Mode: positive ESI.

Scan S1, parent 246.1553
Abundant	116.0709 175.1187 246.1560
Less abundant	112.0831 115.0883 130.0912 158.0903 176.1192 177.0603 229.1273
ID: Best ion formula, uncertain: C9H20N5O3+. RT 0.9 min.

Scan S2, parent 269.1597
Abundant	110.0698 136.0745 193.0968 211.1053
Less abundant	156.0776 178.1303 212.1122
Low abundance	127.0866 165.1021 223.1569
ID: Tentatively Histidinyl-Isoleucine, CCC(C)C(NC(=O)C(N)Cc1c[nH]cn1)C(=O)O or a related isomer (C12H20N4O3, [M+H]+). RT 1.2 min.
Candidates for C12H20N4O3 [M+H]+, with the chance of each: Histidinyl-Isoleucine, CCC(C)C(NC(=O)C(N)Cc1c[nH]cn1)C(=O)O: 0.27 | Histidinyl-Leucine, CC(C)CC(NC(=O)C(N)Cc1c[nH]cn1)C(=O)O: 0.25 | other: 0.48
Peak assignments: 211.1053 C10H15N2O3+ | 193.0968 C10H13N2O2+ | 165.1021 C9H13N2O+ | 136.0745 C8H10NO+ | 127.0866 C6H11N2O+ | 110.0698 C5H8N3+

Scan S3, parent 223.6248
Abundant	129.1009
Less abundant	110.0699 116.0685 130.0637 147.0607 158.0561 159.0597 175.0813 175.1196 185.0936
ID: Formula: undetermined. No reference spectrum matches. RT 1.7 min.

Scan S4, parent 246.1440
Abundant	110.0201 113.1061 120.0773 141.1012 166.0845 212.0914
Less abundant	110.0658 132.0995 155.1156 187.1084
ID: Best ion formula, uncertain: C10H20N3O4+. Class: Carboxylic acids and derivatives. RT 2.2 min.
Candidates for C10H19N3O4 [M+H]+, with the chance of each: Asn-Leu, CC(C)CC(NC(=O)C(N)CC(N)=O)C(=O)O: 0.07 | Asparaginyl-Isoleucine, CCC(C)C(NC(=O)C(N)CC(N)=O)C(=O)O: 0.06 | other: 0.87
Peak assignments: 166.0845 C9H12NO2+ | 141.1012 C7H13N2O+ | 113.1061 C6H13N2+

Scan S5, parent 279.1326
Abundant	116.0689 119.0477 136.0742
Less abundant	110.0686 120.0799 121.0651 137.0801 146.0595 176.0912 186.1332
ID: Tentatively tyrosyl-proline, NC(Cc1ccc(O)cc1)C(=O)N1CCCC1C(=O)O or a related isomer (C14H18N2O4, [M+H]+). Class: Carboxylic acids and derivatives. RT 3.0 min.
Candidates for C14H18N2O4 [M+H]+, with the chance of each: tyrosyl-proline, NC(Cc1ccc(O)cc1)C(=O)N1CCCC1C(=O)O: 0.49 | other: 0.51
Peak assignments: 176.0912 C7H14NO4+ | 146.0595 C9H8NO+ | 136.0742 C8H10NO+ | 120.0799 C8H10N+ | 119.0477 C8H7O+ | 116.0689 C5H10NO2+

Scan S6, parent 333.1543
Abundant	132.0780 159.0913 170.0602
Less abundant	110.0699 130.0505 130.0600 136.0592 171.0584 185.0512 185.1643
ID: Best ion formula, uncertain: C16H21N4O4+. Class: Carboxylic acids and derivatives. RT 3.2 min.
Candidates for C16H20N4O4 [M+H]+, with the chance of each: tryptophylglutamine, NC(=O)CCC(NC(=O)C(N)Cc1c[nH]c2ccccc12)C(=O)O: 0.20 | Glutaminyl-tryptophan, NC(=O)CCC(N)C(=O)NC(Cc1c[nH]c2ccccc12)C(=O)O: 0.09 | NC(=O)C(N)CCC(=O)NC(Cc1c[nH]c2ccccc12)C(=O)O: 0.04 | other: 0.67
Peak assignments: 159.0913 C10H11N2+ | 136.0592 C4H10NO4+ | 130.0600 C4H8N3O2+ | 110.0699 C5H8N3+

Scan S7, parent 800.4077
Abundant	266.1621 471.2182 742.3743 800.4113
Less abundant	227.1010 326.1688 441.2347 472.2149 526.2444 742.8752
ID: Formula: undetermined. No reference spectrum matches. RT 4.2 min.

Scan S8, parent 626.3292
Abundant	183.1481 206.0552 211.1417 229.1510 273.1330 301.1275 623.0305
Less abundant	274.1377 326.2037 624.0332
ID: Likely formula C31H43N7O7 ([M+H]+, ion C31H44N7O7+). RT 6.9 min.
Peak assignments: 211.1417 C11H19N2O2+ | 206.0552 C9H8N3O3+ | 183.1481 C10H19N2O+

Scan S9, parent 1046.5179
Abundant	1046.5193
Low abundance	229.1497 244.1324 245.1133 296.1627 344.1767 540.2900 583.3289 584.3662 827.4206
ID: Formula: undetermined. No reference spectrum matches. RT 7.8 min.

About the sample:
MS platform: maXis
Sample metadata: run type: medium control; medium: BHI liquid medium; method: C18 reversed phase, ESI positive, maXis Q-TOF
Project: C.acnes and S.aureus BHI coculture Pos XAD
